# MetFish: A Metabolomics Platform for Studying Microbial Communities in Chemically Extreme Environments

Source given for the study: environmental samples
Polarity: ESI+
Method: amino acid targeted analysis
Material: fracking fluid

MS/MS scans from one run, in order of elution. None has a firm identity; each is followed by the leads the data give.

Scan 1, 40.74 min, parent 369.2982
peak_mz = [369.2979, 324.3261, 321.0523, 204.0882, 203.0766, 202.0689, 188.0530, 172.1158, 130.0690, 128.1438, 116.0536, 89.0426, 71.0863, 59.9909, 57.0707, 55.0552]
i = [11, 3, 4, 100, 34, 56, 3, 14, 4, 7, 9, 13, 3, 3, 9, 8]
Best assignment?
By mass alone: 128.1438 C8H18N+, 57.0707 C4H9+, 55.0552 C4H7+.

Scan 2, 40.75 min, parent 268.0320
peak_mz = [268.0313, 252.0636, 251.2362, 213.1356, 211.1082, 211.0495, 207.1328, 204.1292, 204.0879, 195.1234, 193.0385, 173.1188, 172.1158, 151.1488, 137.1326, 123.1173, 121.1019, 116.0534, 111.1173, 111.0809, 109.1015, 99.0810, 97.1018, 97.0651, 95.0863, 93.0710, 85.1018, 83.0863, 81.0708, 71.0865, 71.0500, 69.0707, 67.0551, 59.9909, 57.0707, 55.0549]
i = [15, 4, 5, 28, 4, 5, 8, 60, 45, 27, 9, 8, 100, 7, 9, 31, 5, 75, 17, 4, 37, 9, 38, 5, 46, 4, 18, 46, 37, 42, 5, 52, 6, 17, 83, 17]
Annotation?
By mass alone: 67.0551 C5H7+, 57.0707 C4H9+, 55.0549 C4H7+.

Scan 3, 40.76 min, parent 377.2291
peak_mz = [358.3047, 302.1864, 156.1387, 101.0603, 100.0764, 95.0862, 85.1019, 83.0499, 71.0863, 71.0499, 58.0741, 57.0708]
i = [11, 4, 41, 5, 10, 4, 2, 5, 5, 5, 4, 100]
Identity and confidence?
Tentative formulas, best first: C17H33N2O7+, score 0.48. By mass alone: 100.0764 C5H10NO+, 83.0499 C5H7O+, 71.0863 C5H11+, 71.0499 C4H7O+, 57.0708 C4H9+.

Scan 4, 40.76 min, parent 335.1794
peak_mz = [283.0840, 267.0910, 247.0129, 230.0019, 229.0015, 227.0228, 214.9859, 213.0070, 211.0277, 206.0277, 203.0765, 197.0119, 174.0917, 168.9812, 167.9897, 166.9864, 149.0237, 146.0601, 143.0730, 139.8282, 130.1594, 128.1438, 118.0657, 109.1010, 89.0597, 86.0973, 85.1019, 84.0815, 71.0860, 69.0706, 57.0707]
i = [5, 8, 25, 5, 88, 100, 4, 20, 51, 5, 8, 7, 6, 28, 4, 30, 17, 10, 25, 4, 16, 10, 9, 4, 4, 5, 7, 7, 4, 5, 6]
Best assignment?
By mass alone: 130.1594 C8H20N+, 128.1438 C8H18N+, 118.0657 C8H8N+, 86.0973 C5H12N+, 85.1019 C6H13+, 84.0815 C5H10N+, 57.0707 C4H9+.

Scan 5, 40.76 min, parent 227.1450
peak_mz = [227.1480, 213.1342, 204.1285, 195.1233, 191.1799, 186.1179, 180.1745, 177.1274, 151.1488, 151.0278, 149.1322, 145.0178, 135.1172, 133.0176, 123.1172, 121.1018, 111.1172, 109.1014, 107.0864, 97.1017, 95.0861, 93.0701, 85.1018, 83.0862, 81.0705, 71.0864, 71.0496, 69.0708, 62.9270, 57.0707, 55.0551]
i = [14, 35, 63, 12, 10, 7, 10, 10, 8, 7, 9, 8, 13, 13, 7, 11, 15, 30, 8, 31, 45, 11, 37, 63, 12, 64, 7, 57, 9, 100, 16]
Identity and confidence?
By mass alone: 151.1488 C11H19+, 135.1172 C10H15+, 123.1172 C9H15+, 121.1018 C9H13+, 111.1172 C8H15+, 109.1014 C8H13+, 107.0864 C8H11+, 97.1017 C7H13+, 95.0861 C7H11+, 93.0701 C7H9+, 85.1018 C6H13+, 83.0862 C6H11+, 81.0705 C6H9+, 71.0496 C4H7O+, 69.0708 C5H9+, 57.0707 C4H9+, 55.0551 C4H7+.

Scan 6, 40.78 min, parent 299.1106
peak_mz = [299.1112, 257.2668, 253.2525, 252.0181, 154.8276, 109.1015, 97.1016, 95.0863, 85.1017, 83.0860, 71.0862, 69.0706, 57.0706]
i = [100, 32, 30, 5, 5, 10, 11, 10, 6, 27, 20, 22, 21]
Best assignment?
Best ion formula, uncertain: C12H20NaO7+. This spectrum alone may not be enough to confirm it.
Structure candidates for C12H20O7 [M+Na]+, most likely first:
  Triethyl citrate, CCOC(=O)CC(O)(CC(=O)OCC)C(=O)OCC: 0.35
  not listed: 0.65
Fragment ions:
  m/z 57.0706 C4H9+
  m/z 69.0706 C5H9+
  m/z 71.0862 C5H11+
  m/z 83.0860 C6H11+
  m/z 85.1017 C6H13+
  m/z 95.0863 C7H11+
  m/z 97.1016 C7H13+
  m/z 109.1015 C8H13+
  m/z 299.1112 precursor

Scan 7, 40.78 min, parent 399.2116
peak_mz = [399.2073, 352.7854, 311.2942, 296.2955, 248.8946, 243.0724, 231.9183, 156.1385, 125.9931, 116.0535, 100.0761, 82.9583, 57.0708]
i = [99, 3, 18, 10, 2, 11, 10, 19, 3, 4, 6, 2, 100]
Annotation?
Tentative formulas, best first: C23H31N2O2S+, score 0.18. By mass alone: 100.0761 C5H10NO+, 57.0708 C4H9+.

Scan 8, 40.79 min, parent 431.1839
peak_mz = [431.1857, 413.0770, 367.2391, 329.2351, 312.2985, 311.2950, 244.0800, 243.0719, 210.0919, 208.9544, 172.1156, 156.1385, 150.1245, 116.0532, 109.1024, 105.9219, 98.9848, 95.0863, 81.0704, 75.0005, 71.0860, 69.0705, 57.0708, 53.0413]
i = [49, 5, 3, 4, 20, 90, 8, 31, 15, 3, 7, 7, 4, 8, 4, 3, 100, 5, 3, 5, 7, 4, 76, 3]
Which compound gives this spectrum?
Tentatively S-(dibutylcarbamoyldisulfanyl) N,N-dibutylcarbamothioate, CCCCN(CCCC)C(=O)SSSC(=O)N(CCCC)CCCC (C18H36N2O2S3, [M+Na]+). This ion alone may not settle the call.
Fragment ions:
  m/z 57.0708 C4H9+
  m/z 71.0860 C5H11+
  m/z 95.0863 C7H11+
  m/z 109.1024 C8H13+
  m/z 116.0532 C5H10NS+
  m/z 156.1385 C9H18NO+
  m/z 172.1156 C9H18NS+
  m/z 431.1857 precursor

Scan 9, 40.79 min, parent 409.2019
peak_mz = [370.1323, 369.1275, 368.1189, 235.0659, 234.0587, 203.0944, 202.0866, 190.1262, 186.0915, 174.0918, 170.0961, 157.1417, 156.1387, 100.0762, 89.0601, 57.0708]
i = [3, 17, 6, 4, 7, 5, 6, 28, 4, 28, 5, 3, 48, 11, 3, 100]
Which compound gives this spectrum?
[M+H]+ of C18H36N2O2S3; a weak lead is S-(dibutylcarbamoyldisulfanyl) N,N-dibutylcarbamothioate, CCCCN(CCCC)C(=O)SSSC(=O)N(CCCC)CCCC or something close to it.
Structure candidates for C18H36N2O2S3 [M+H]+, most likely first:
  S-(dibutylcarbamoyldisulfanyl) N,N-dibutylcarbamothioate, CCCCN(CCCC)C(=O)SSSC(=O)N(CCCC)CCCC: 0.36
  not listed: 0.64
Fragment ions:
  m/z 57.0708 C4H9+
  m/z 100.0762 C5H10NO+
  m/z 156.1387 C9H18NO+
  m/z 186.0915 C12H12NO+
  m/z 190.1262 C9H20NOS+

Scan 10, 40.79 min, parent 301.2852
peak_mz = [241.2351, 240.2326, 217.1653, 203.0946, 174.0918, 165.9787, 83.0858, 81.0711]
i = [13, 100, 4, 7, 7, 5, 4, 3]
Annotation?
[M+H]+ of C17H36N2O2; a weak lead is lauramidopropyl dimethylamine oxide, CCCCCCCCCCCC(=O)NCCC[N+](C)(C)[O-] or something close to it. Class: Fatty Acyls.
Structure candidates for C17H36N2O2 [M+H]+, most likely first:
  lauramidopropyl dimethylamine oxide, CCCCCCCCCCCC(=O)NCCC[N+](C)(C)[O-]: 0.43
  not listed: 0.57
Fragment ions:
  m/z 240.2326 C15H30NO+ (loss of C2H7NO)

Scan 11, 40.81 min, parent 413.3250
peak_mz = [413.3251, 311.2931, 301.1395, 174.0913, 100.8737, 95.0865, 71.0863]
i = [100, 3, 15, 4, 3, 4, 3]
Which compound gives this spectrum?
By mass alone: 95.0865 C7H11+, 71.0863 C5H11+.

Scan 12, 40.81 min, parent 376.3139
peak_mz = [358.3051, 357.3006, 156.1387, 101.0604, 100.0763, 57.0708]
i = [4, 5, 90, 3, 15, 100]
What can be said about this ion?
By mass alone: 100.0763 C5H10NO+, 57.0708 C4H9+.

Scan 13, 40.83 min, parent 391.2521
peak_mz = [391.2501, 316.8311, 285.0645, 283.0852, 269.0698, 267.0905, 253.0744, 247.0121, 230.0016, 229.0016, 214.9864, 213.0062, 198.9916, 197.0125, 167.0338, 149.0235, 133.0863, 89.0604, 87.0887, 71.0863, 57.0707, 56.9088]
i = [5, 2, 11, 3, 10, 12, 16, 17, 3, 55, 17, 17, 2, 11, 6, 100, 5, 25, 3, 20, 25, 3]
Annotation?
By mass alone: 89.0604 C4H9O2+, 71.0863 C5H11+, 57.0707 C4H9+.

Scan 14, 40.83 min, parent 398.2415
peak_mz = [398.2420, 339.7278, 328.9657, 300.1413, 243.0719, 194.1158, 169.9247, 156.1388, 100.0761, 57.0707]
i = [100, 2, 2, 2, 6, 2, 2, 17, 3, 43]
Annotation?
Ion C21H33N3NaO3+, likely [M+Na]+ of C21H33N3O3; structure open. This ion alone may not settle the call.
Fragment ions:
  m/z 57.0707 C4H9+
  m/z 100.0761 C5H10NO+
  m/z 156.1388 C9H18NO+
  m/z 194.1158 C9H17NNaO2+
  m/z 398.2420 precursor

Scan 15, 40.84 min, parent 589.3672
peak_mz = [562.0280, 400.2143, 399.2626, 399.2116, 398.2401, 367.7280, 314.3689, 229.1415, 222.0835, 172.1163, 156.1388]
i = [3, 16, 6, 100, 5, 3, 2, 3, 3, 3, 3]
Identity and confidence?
Tentative formulas, best first: C33H53N2O5S+, score 0.33.
